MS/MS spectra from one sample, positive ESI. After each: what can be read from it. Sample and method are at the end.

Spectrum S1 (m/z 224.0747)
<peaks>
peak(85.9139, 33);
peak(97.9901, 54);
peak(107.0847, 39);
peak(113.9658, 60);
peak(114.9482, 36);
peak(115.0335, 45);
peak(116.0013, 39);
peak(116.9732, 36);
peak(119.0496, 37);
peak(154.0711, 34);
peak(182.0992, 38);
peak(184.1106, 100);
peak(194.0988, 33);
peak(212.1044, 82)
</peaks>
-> No formula scored well. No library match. Observed at 6.1 min.

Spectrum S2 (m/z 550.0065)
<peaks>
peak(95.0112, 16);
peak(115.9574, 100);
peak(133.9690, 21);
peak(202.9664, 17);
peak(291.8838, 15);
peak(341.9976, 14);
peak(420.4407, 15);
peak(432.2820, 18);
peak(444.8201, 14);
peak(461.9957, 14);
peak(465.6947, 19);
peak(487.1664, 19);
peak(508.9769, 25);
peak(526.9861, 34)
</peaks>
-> Likely inorganic or metal-containing ion. Observed at 13.6 min.

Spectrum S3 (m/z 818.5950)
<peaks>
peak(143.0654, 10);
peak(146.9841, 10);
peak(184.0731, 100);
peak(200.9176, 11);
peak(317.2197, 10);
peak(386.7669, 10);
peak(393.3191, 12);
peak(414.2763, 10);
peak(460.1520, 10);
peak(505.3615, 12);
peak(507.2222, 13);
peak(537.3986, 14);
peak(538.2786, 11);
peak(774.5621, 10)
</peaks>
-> Tentatively the lipid PS 38:1 (C44H84NO10P, [M+H]+). This scan alone may not settle the call. Observed at 8.9 min.
Peak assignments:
146.9841 = C4H4O4P+
184.0731 = C5H15NO4P+
393.3191 = C21H45O6+
414.2763 = C22H41NO4P+
538.2786 = C24H45NO10P+
774.5621 = C42H81NO9P+

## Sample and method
MS platform: maXis
Method: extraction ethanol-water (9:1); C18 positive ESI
Run type: pooled QC
Title: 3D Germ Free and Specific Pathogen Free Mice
Tags: mouse
Accession: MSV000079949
